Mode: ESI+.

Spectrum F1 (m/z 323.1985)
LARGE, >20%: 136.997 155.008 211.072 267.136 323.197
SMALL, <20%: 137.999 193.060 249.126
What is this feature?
Tentative composition C15H32O5P+. A better scan would help confirm this. Some main peaks are unassigned, so the spectrum may be mixed. It comes off at 264 s.

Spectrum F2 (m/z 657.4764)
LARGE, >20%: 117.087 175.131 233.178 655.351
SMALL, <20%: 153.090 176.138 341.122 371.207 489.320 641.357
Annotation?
Composition C33H69O12+; not identified further. A better scan would help confirm this. Some main peaks are unassigned, so the spectrum may be mixed. It comes off at 247 s.

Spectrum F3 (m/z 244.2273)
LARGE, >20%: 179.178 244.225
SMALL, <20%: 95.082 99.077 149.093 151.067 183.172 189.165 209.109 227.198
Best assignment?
Composition C14H30NO2+; not identified further. It comes off at 247 s.

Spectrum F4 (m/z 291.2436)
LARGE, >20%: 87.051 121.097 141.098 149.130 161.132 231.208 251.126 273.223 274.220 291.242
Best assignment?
Composition C18H31N2O+; not identified further. A better scan would help confirm this. It comes off at 259 s.

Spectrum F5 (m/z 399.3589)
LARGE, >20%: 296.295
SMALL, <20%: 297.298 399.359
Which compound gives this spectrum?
[M+H]+ of C23H46N2O3; probably pendecamaine, CCCCCCCCCCCCCCCC(=O)NCCC[N+](C)(C)CC(=O)[O-] or a near isomer. Likely class: Carboxylic acids and derivatives. (p = 0.80). It comes off at 265 s.
Ranked candidates for C23H46N2O3 [M+H]+: pendecamaine, CCCCCCCCCCCCCCCC(=O)NCCC[N+](C)(C)CC(=O)[O-] 0.80; other 0.20
Peak assignments: 399.359 precursor; 296.295 C19H38NO+

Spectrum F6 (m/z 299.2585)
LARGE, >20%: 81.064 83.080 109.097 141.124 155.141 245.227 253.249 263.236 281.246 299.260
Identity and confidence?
Composition C18H35O3+; not identified further. A better scan would help confirm this. It comes off at 255 s.

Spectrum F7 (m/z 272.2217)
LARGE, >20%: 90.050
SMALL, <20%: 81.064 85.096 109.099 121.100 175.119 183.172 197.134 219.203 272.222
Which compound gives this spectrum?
Composition C15H30NO3+; not identified further. A better scan would help confirm this. Some main peaks are unassigned, so the spectrum may be mixed. It comes off at 261 s.

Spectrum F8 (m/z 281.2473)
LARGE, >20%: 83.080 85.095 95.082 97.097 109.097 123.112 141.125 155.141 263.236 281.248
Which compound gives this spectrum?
Tentative composition C18H33O2+. Some main peaks are unassigned, so the spectrum may be mixed. It comes off at 255 s.

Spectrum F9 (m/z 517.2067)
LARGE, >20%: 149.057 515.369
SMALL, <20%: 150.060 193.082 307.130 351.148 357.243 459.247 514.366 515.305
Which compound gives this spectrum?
Tentative composition C27H33O10+. A better scan would help confirm this. Some main peaks are unassigned, so the spectrum may be mixed. It comes off at 263 s.

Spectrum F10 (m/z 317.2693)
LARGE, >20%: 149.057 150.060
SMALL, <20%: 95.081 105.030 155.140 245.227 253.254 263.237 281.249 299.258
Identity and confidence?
Tentative composition C18H37O4+. A better scan would help confirm this. Some main peaks are unassigned, so the spectrum may be mixed. It comes off at 255 s.

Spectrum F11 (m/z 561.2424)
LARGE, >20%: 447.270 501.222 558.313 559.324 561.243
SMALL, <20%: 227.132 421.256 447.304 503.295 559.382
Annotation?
Precursor loses C2H4O2 to 501.222. It comes off at 245 s.

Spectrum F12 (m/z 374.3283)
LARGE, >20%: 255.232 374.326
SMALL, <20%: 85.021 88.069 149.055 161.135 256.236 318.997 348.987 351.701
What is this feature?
Tentative composition C21H44NO4+. A better scan would help confirm this. (p = 0.88). It comes off at 263 s.
Peak assignments: 374.326 precursor; 255.232 C16H31O2+

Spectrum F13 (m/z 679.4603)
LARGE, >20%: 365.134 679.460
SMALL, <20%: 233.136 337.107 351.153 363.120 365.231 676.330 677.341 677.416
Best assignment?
Tentative composition C33H68NaO12+. This ion alone may not settle the call. It comes off at 247 s.

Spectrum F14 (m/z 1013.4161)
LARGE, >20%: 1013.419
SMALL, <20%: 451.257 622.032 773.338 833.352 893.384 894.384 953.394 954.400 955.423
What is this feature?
Tentative composition C46H70NaO23+. A better scan would help confirm this. (p = 0.72). It comes off at 247 s.
Peak assignments: 1013.419 precursor; 955.423 C46H67O21+ (loss of H3NaO2); 953.394 C44H66NaO21+ (loss of C2H4O2); 893.384 C44H61O19+; 833.352 C40H58NaO17+

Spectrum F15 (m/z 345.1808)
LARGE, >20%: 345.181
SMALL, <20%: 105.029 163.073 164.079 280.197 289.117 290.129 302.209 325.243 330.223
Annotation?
Tentatively butyl 3-dibutoxyphosphorylpropanoate, CCCCOC(=O)CCP(=O)(OCCCC)OCCCC (C15H31O5P, [M+Na]+). Likely class: Organic phosphonic acids and derivatives. This ion alone may not settle the call. (p = 0.68). It comes off at 265 s.
Peak assignments: 345.181 precursor; 289.117 C11H23NaO5P+ (loss of C4H8)

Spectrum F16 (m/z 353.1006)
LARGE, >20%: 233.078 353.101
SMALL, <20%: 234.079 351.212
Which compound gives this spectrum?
C18H18NaO6+; most likely C18H18O6 as [M+Na]+. No structure assigned. (p = 0.90). It comes off at 256 s.
Ranked candidates for C18H18O6 [M+Na]+: O=C(OCCOCCOC(=O)c1ccccc1O)c1ccccc1 (in silico) 0.22; other 0.78

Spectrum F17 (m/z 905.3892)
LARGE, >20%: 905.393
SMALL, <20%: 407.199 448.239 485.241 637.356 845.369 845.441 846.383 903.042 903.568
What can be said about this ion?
Precursor loses C2H4O2 to 845.369. It comes off at 263 s.

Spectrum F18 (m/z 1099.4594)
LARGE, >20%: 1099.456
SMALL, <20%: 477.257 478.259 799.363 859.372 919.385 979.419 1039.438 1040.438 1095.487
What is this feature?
Precursor loses C2H4O2 to 1039.438, C6H12O6 to 919.385. It comes off at 248 s.

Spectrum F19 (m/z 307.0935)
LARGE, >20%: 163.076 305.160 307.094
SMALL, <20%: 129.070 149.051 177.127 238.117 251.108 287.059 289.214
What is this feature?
Tentative composition C17H16NaO4+. It comes off at 265 s.

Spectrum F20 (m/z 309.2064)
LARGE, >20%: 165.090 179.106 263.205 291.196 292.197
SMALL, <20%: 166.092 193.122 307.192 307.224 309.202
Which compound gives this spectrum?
Tentative composition C18H29O4+. (p = 0.83). It comes off at 263 s.
Peak assignments: 309.202 precursor; 291.196 C18H27O3+ (loss of H2O); 193.122 C12H17O2+; 179.106 C11H15O2+; 165.090 C10H13O2+

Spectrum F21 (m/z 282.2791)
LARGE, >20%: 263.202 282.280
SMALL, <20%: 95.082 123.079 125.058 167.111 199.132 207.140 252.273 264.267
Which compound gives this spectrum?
Tentative composition C18H36NO+. It comes off at 260 s.

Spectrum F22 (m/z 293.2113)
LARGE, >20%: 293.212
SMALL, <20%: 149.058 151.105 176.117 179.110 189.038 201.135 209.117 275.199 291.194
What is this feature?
Composition C18H29O3+; not identified further. A better scan would help confirm this. It comes off at 257 s.

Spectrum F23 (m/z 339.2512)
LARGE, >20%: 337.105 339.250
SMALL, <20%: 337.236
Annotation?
Tentative composition C18H36NaO4+. A better scan would help confirm this. Some main peaks are unassigned, so the spectrum may be mixed. It comes off at 255 s.

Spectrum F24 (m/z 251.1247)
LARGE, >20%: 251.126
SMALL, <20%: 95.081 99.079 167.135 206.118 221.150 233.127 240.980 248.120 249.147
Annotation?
Tentative composition C12H20NaO4+. A better scan would help confirm this. It comes off at 260 s.

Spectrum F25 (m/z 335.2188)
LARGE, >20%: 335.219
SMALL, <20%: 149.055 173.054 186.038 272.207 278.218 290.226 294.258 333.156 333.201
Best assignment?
Tentative composition C18H32NaO4+. It comes off at 245 s.

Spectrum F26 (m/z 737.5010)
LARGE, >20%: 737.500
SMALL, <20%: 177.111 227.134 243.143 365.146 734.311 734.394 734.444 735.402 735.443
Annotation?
Tentative composition C36H74NaO13+. This ion alone may not settle the call. It comes off at 257 s.

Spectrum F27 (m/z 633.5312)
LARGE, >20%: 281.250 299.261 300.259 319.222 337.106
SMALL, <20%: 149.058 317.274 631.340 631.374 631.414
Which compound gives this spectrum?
Composition C36H73O8+; not identified further. A better scan would help confirm this. It comes off at 256 s.

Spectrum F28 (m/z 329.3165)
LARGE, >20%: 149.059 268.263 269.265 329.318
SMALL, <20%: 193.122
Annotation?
Tentatively N,N-dimethyl-3-(tetradecanoylamino)propan-1-amine oxide, CCCCCCCCCCCCCC(=O)NCCC[N+](C)(C)[O-] or a related isomer (C19H40N2O2, [M+H]+). A better scan would help confirm this. (p = 0.51). It comes off at 254 s.
Ranked candidates for C19H40N2O2 [M+H]+: N,N-dimethyl-3-(tetradecanoylamino)propan-1-amine oxide, CCCCCCCCCCCCCC(=O)NCCC[N+](C)(C)[O-] 0.51; other 0.49
Peak assignments: 329.318 precursor; 268.263 C17H34NO+ (loss of C2H7NO)

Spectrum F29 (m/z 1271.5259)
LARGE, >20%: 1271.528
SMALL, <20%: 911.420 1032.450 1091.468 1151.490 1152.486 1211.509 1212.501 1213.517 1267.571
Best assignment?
Precursor loses C2H4O2 to 1211.509, C6H12O6 to 1091.468. It comes off at 258 s.

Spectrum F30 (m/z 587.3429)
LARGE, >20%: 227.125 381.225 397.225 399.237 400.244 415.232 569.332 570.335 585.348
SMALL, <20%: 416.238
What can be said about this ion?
Tentative composition C30H51O11+. It comes off at 253 s.
Peak assignments: 569.332 C30H49O10+ (loss of H2O); 415.232 C21H35O8+; 399.237 C21H35O7+; 381.225 C21H33O6+; 227.125 C12H19O4+

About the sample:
Source: Homo sapiens
Acquired on: maXis
Material: skin
Clinical group: healthy
Project: DrugMetabolism
